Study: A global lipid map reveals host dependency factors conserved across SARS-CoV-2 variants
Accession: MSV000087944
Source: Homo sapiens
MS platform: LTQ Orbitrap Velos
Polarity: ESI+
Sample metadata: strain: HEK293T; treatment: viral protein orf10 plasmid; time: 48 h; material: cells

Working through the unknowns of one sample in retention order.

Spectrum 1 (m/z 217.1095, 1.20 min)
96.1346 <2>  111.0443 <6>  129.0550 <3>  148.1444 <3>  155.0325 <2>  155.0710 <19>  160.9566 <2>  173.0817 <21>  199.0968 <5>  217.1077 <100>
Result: Low-mass fragments fit 173.0817 C8H13O4+, 155.0710 C8H11O3+.

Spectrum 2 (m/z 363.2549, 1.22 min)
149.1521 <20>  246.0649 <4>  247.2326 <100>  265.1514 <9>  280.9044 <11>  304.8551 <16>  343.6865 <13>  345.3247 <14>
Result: Tentative composition C22H35O4+. This scan alone may not settle the call. Much of the strong signal is not assigned to this ion.

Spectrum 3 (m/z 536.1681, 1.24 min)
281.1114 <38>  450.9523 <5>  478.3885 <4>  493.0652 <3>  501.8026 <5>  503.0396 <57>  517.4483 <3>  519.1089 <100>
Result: Reads as siloxane background ion. This scan alone may not settle the call.

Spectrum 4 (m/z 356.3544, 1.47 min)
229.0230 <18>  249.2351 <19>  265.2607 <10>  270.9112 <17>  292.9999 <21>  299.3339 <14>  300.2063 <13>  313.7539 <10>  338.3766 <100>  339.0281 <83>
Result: Tentative composition C22H46NO2+. This scan alone may not settle the call. Much of the strong signal is not assigned to this ion.

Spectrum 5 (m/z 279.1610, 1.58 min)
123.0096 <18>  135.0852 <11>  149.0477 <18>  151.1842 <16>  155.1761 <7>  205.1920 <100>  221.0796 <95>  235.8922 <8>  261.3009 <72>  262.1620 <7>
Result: Tentative composition C16H23O4+. This scan alone may not settle the call. Much of the strong signal is not assigned to this ion.

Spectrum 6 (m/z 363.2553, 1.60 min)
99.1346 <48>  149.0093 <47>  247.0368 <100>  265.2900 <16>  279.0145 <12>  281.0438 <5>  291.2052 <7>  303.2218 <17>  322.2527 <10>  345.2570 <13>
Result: Tentative composition C22H35O4+. This scan alone may not settle the call. Much of the strong signal is not assigned to this ion.

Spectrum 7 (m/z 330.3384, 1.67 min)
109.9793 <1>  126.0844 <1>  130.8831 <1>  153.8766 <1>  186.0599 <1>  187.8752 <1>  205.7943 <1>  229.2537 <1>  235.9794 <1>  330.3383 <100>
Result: Tentative composition C20H44NO2+.

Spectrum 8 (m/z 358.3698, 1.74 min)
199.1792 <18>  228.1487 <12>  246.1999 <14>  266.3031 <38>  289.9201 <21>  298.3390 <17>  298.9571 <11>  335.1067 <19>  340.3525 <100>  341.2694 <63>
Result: Tentative composition C22H48NO2+. This scan alone may not settle the call. Much of the strong signal is not assigned to this ion.

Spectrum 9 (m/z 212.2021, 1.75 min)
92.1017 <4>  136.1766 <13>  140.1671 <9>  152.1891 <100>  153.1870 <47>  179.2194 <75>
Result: Tentative composition C13H26NO+. This scan alone may not settle the call. Much of the strong signal is not assigned to this ion.

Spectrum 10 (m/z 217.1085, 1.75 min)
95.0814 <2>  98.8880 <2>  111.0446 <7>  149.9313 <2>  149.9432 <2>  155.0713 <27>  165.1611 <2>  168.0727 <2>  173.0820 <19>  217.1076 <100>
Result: Formula candidates: C10H17O5+ (score 0.40, explains 58%). Low-mass fragments fit 173.0820 C8H13O4+, 155.0713 C8H11O3+, 111.0446 C6H7O2+.

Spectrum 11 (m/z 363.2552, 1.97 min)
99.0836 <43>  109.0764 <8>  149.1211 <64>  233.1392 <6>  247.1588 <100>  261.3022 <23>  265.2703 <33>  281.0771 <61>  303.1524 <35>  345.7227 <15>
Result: Tentative composition C22H35O4+. This scan alone may not settle the call. Much of the strong signal is not assigned to this ion.

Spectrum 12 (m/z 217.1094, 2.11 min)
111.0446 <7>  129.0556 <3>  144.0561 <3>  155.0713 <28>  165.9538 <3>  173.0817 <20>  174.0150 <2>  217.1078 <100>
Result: Low-mass fragments fit 173.0817 C8H13O4+, 155.0713 C8H11O3+, 144.0561 C8H6N3+, 129.0556 C6H9O3+, 111.0446 C6H7O2+.

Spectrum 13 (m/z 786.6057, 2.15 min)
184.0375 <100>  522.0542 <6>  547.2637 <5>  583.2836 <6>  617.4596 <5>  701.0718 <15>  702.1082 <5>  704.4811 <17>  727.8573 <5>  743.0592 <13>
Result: Tentative composition C44H85NO8P+. This scan alone may not settle the call.
Peaks:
- 184.0375 C4H11NO5P+

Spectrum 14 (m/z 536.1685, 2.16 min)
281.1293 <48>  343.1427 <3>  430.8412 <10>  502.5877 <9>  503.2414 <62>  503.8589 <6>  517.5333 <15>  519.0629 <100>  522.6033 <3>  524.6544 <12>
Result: Reads as siloxane background ion. This scan alone may not settle the call.

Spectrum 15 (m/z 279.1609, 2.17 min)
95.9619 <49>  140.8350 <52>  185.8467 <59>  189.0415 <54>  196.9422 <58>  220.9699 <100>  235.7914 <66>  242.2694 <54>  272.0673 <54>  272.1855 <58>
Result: Tentative composition C16H23O4+. This scan alone may not settle the call.

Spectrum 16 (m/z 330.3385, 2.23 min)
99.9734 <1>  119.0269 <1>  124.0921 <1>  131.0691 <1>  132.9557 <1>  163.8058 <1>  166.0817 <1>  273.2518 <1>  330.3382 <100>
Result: Tentative composition C20H44NO2+. This scan alone may not settle the call.

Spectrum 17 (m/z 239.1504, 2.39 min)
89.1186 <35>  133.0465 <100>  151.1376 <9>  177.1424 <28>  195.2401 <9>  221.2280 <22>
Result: The ion is C10H23O6+. This scan alone may not settle the call. Much of the strong signal is not assigned to this ion.

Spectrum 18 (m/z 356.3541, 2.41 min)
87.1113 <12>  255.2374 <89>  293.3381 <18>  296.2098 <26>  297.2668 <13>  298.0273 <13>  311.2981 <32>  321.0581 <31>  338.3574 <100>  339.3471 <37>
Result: Tentative composition C22H46NO2+. Much of the strong signal is not assigned to this ion.

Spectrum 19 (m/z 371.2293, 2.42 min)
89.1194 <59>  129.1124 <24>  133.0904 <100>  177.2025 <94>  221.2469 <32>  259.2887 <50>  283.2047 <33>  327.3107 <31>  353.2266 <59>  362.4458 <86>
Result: The ion is C16H35O9+. This scan alone may not settle the call. Much of the strong signal is not assigned to this ion.

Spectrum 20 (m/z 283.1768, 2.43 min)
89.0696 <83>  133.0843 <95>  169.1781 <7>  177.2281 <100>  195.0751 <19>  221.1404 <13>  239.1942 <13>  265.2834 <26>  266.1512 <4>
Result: The ion is C12H27O7+. This scan alone may not settle the call. Much of the strong signal is not assigned to this ion.

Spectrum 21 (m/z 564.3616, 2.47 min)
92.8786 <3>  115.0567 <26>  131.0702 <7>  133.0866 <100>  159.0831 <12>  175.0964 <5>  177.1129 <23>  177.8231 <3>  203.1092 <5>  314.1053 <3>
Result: [M+NH4]+ of C24H50O13, probably dodecaethylene glycol, OCCOCCOCCOCCOCCOCCOCCOCCOCCOCCOCCOCCO. Likely class: Organooxygen compounds.
Peaks:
- 131.0702 C6H11O3+
- 133.0866 C6H13O3+ (*CCOCCOCCO)
- 175.0964 C8H15O4+
- 177.1129 C8H17O4+ (*CCOCCOCCOCCO)
Chance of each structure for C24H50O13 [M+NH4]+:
- dodecaethylene glycol, OCCOCCOCCOCCOCCOCCOCCOCCOCCOCCOCCOCCO: 73%
- something else: 27%

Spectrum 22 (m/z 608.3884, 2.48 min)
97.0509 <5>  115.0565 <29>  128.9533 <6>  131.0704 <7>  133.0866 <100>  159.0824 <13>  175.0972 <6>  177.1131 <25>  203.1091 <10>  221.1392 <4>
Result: [M+NH4]+ of C26H54O14, probably HO-PEG13-OH, OCCOCCOCCOCCOCCOCCOCCOCCOCCOCCOCCOCCOCCO. Likely class: Organooxygen compounds. This scan alone may not settle the call.
Peaks:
- 131.0704 C6H11O3+
- 133.0866 C6H13O3+ (*CCOCCOCCO)
- 175.0972 C8H15O4+
- 177.1131 C8H17O4+ (*CCOCCOCCOCCO)
Chance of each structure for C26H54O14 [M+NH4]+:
- HO-PEG13-OH, OCCOCCOCCOCCOCCOCCOCCOCCOCCOCCOCCOCCOCCO: 73%
- something else: 27%

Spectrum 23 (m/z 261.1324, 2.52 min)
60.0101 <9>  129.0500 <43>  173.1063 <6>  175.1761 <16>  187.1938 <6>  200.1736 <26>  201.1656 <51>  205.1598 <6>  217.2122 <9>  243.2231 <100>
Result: Tentative composition C10H22NaO6+. This scan alone may not settle the call. Much of the strong signal is not assigned to this ion.

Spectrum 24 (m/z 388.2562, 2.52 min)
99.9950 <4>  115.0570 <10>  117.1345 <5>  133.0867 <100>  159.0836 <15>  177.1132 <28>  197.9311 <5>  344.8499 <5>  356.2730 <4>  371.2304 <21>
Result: [M+NH4]+ of C16H34O9, probably Octaethylene glycol, OCCOCCOCCOCCOCCOCCOCCOCCO. Likely class: Organooxygen compounds.
Peaks:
- 133.0867 C6H13O3+ (*CCOCCOCCO)
- 177.1132 C8H17O4+ (*CCOCCOCCOCCO)
- 371.2304 C16H35O9+
Chance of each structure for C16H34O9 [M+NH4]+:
- Octaethylene glycol, OCCOCCOCCOCCOCCOCCOCCOCCO: 88%
- something else: 12%

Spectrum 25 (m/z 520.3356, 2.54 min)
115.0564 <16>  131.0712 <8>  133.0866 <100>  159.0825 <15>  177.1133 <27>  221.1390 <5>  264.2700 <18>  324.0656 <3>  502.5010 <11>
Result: [M+NH4]+ of C22H46O12, probably undecaethylene glycol, OCCOCCOCCOCCOCCOCCOCCOCCOCCOCCOCCO. Likely class: Organooxygen compounds.
Peaks:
- 131.0712 C6H11O3+
- 133.0866 C6H13O3+ (*CCOCCOCCO)
- 177.1133 C8H17O4+ (*CCOCCOCCOCCO)
- 221.1390 C10H21O5+ (*CCOCCOCCOCCOCCO)
- 264.2700 C18H34N+
Chance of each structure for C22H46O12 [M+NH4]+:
- undecaethylene glycol, OCCOCCOCCOCCOCCOCCOCCOCCOCCOCCOCCO: 79%
- something else: 21%

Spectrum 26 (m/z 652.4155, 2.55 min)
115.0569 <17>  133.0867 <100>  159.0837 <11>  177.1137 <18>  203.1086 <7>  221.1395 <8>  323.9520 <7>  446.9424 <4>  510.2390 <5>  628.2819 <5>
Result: [M+NH4]+ of C28H58O15, probably HO-PEG14-OH, OCCOCCOCCOCCOCCOCCOCCOCCOCCOCCOCCOCCOCCOCCO. This scan alone may not settle the call.
Peaks:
- 133.0867 C6H13O3+ (*CCOCCOCCO)
- 177.1137 C8H17O4+ (*CCOCCOCCOCCO)
- 221.1395 C10H21O5+ (*CCOCCOCCOCCOCCO)
Chance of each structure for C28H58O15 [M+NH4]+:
- HO-PEG14-OH, OCCOCCOCCOCCOCCOCCOCCOCCOCCOCCOCCOCCOCCOCCO: 72%
- something else: 28%

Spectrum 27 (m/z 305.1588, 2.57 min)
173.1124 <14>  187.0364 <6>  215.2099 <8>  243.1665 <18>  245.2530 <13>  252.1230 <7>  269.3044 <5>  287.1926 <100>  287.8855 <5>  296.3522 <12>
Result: Tentative composition C12H26NaO7+. This ion alone may not settle the call. Much of the strong signal is not assigned to this ion.

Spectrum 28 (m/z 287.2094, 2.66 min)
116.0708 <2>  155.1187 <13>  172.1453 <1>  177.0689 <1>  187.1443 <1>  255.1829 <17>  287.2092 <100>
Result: Formula candidates: C13H27N4O3+ (score 0.24, explains 82%). Precursor loses CH4O to 255.1829. Low-mass fragments fit 172.1453 C8H18N3O+, 155.1187 C8H15N2O+, 116.0708 C5H10NO2+.

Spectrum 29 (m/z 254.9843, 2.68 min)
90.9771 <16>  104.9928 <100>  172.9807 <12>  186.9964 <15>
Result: Likely salt cluster ion: C5H7O6Na4+.

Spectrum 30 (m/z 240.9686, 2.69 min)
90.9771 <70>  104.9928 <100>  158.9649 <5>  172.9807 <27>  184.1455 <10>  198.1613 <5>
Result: Likely salt cluster ion: C4H5O6Na4+.

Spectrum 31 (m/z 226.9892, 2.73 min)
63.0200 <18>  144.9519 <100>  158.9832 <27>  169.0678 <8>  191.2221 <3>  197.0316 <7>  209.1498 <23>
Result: Reads as inorganic or metal-containing ion.

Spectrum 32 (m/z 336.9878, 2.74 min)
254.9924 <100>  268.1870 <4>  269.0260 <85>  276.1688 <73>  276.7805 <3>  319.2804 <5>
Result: Reads as inorganic or metal-containing ion. This scan alone may not settle the call.

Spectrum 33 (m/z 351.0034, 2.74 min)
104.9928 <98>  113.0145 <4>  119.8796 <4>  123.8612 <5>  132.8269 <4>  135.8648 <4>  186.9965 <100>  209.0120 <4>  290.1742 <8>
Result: Likely salt cluster ion: C8H12O8Na5+.

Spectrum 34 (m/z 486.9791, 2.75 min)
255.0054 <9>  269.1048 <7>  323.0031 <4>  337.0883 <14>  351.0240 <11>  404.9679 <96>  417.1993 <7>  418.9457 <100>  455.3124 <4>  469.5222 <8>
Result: Likely salt cluster ion: C10H12O10F3Na6+. This scan alone may not settle the call.
